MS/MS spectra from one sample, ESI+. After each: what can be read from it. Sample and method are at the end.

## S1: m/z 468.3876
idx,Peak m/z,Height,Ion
1,59.051,7,
2,87.043,6,C4H7O2+
3,101.060,6,C5H9O2+
4,115.074,7,C6H11O2+
5,133.084,21,
6,173.076,6,
7,173.119,6,
8,175.129,15,
9,177.110,12,
10,203.125,11,
11,221.138,7,
12,231.158,8,C12H23O4+
13,233.170,8,
14,239.152,6,
15,283.174,100,C12H27O7+
16,349.261,7,
17,451.286,6,
18,451.365,32,C24H51O7+ (loss of NH3)
What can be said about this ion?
Ion formula probably C24H54NO7+. Estimated probability 0.58. Eluted at 0.2 min.
Structure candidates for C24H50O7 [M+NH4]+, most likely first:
- 43% Hexaethylene glycol monododecyl ether, CCCCCCCCCCCCOCCOCCOCCOCCOCCOCCO
- 57% other

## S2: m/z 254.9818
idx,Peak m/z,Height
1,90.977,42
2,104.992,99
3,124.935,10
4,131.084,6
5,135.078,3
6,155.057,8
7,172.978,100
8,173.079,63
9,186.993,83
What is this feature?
Probably not a sample metabolite as such: salt cluster ion, C5H7O6Na4+. Estimated probability 0.97. Eluted at 0.4 min.

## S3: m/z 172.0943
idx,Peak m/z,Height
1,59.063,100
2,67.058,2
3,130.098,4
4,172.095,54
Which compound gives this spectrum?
Ion formula probably C6H15NNaO3+. Another ion of the same compound would help confirm this. Much of the strong signal is not assigned to this ion. Eluted at 0.4 min.

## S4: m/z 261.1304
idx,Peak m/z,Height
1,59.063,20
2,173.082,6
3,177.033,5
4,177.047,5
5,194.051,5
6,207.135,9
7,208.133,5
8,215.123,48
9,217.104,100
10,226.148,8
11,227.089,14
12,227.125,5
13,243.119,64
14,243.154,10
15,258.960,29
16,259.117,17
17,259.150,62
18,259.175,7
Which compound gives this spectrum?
Losses from the precursor: H2O to 243.119, CH2O2 to 215.123. Eluted at 0.4 min.

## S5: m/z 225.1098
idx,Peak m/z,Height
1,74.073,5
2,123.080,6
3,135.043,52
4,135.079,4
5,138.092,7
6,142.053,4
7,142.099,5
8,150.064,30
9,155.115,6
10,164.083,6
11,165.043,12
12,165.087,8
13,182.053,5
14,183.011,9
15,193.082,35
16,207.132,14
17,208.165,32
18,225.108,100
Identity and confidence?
Ion formula probably C10H18NaO4+. Eluted at 0.5 min.

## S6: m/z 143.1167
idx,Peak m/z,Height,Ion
1,59.062,80,C2H7N2+ (loss of C5H8O)
2,68.053,7,
3,84.081,57,C5H10N+ (loss of C2H5NO)
4,101.105,63,
5,102.090,4,C5H12NO+ (loss of C2H3N)
6,125.113,25,
7,143.116,100,
Which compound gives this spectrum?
Likely formula C7H14N2O ([M+H]+, ion C7H15N2O+). Estimated probability 0.81. Eluted at 0.9 min.

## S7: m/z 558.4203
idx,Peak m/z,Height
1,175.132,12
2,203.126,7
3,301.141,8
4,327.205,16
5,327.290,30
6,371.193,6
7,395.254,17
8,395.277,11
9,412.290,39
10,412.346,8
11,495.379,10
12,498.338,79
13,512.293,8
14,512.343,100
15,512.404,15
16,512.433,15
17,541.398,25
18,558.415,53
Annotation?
Ion formula probably C27H60NO10+. This spectrum alone may not be enough to confirm it. Eluted at 1.3 min.

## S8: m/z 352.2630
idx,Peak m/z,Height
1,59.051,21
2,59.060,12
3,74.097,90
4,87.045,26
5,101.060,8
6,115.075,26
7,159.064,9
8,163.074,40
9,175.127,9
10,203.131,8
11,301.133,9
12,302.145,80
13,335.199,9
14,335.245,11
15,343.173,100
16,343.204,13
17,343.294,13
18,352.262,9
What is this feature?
Fragments with one fitting formula: 87.045 C4H7O2+, 74.097 C4H12N+, 59.060 C2H7N2+. Eluted at 1.3 min.

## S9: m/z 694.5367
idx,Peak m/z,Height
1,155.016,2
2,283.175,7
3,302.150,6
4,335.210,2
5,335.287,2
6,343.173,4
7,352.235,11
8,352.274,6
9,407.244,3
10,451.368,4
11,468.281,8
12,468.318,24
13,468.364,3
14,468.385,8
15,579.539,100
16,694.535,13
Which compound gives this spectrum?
Ion formula probably C37H77NO8P+. Eluted at 1.4 min.

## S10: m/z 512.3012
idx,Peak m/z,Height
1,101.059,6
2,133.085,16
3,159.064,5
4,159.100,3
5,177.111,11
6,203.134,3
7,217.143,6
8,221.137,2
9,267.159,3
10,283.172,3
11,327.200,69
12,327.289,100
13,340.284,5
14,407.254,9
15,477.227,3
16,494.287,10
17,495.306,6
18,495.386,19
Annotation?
Formula candidates: C23H47NO9P+ 0.61. Top candidate: [M+H]+ of C23H46NO9P. If C23H47NO9P+: main product ions: 494.287 C23H45NO8P+, 407.254 C20H40O6P+, 340.284 C20H38NO3+, 327.289 C20H39O3+, 217.143 C11H21O4+, 177.111 C8H17O4+, 159.064 C7H11O4+, 133.085 C6H13O3+, 101.059 C5H9O2+. Losses from the precursor: H2O to 494.287. Eluted at 1.5 min.

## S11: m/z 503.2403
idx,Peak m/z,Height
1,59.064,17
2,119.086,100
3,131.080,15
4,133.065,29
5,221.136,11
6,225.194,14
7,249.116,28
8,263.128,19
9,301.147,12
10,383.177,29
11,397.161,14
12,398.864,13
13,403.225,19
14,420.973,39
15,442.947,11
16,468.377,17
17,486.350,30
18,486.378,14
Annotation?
Fragments with one fitting formula: 131.080 C5H11N2O2+, 119.086 C9H11+. Eluted at 1.6 min.

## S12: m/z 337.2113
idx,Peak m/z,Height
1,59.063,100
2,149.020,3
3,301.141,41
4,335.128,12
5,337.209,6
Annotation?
Likely metal adduct ion. Estimated probability 0.54. Eluted at 2.1 min.

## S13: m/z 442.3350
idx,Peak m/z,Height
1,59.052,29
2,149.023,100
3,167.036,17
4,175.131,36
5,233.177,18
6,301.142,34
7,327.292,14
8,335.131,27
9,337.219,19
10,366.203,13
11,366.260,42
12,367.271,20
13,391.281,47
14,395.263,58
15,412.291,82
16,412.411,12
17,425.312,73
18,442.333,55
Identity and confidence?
Ion formula probably C25H48NO3S+. Eluted at 2.1 min.

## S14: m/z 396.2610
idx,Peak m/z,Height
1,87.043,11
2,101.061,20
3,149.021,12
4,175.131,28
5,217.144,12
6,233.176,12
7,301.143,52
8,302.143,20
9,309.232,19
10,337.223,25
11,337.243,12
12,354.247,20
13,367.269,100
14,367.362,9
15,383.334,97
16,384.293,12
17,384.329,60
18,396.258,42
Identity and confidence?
Losses from the precursor: C2H2O to 354.247. Fragments with one fitting formula: 101.061 C5H9O2+, 87.043 C4H7O2+. Eluted at 2.1 min.

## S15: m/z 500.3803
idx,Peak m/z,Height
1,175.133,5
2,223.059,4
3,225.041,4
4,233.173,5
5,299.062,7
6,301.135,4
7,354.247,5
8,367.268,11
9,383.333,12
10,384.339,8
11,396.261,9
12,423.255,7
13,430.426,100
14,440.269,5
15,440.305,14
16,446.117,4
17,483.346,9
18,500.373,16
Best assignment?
Ion formula probably C24H54NO9+. This spectrum alone may not be enough to confirm it. Much of the strong signal is not assigned to this ion. Eluted at 2.1 min.

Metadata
Organism or sample type: Mus musculus
This injection: material: lipid standards; run type: standard; method: QTOF positive mode
Data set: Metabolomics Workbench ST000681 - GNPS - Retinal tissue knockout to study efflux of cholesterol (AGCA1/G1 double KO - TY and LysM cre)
